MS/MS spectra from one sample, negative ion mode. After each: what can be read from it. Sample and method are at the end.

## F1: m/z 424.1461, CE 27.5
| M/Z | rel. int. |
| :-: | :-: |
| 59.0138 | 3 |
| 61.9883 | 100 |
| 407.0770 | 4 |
Tentative formulas, best first: C17H30NO7S2- (score 0.08, explains 85%). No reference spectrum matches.

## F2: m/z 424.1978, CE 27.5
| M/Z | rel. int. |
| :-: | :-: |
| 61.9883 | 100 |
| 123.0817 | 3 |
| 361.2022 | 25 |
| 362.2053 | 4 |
Ion formula probably C21H30NO8-. Estimated probability 0.81.

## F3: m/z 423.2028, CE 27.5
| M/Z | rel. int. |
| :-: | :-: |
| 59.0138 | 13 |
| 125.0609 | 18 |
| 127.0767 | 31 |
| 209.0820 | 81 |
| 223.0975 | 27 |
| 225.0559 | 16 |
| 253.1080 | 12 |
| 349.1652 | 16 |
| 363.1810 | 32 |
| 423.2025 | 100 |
Main product ions: 363.1810 C20H27O6-, 209.0820 C11H13O4-, 127.0767 C7H11O2-. Ion formula probably C22H31O8-. Estimated probability 0.89.

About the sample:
Species named by the depositors: Hypericum longistylum
Acquired on: Q Exactive
Dataset: Reference metabolome of Hypericum longistylum, several tissues, redundant spectra removed
